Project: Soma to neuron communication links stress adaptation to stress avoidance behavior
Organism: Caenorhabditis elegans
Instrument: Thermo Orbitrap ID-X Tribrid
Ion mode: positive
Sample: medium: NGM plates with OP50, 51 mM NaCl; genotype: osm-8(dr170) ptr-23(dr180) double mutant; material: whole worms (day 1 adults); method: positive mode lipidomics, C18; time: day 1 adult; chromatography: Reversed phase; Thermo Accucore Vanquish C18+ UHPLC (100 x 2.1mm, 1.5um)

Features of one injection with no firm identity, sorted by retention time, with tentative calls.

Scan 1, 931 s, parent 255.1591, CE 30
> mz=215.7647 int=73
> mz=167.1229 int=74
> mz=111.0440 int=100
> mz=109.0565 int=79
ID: Best ion formula, uncertain: C14H23O4+. This scan alone may not settle the call. Much of the strong signal is not assigned to this ion. The spectrum may be mixed.

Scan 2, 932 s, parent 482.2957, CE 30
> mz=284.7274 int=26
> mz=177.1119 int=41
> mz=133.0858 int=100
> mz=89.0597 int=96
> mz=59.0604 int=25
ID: The ion is C22H44NO10+. This scan alone may not settle the call. The spectrum may be mixed.
Annotated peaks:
- m/z 89.0597 C4H9O2+
- m/z 133.0858 C6H13O3+
- m/z 177.1119 C8H17O4+

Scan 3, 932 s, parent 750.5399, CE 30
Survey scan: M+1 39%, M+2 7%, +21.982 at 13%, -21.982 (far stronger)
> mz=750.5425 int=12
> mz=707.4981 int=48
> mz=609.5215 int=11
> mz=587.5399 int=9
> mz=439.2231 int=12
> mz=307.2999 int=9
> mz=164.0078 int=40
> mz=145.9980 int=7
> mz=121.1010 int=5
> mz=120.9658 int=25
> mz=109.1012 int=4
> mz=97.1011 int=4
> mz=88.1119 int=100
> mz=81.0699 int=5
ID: Ion C41H78NNaO7P+, likely [M+Na]+ of C41H78NO7P; structure open. Class: Glycerophospholipids.
Annotated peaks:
- m/z 81.0699 C6H9+
- m/z 88.1119 C5H14N+
- m/z 121.1010 C9H13+
- m/z 145.9980 C2H6NNaO3P+
- m/z 164.0078 C2H8NNaO4P+
- m/z 307.2999 C21H39O+
- m/z 587.5399 C39H71O3+
- m/z 707.4981 C39H73NaO7P+ (C2H5N lost)
- m/z 750.5425 C41H78NNaO7P+ (precursor)
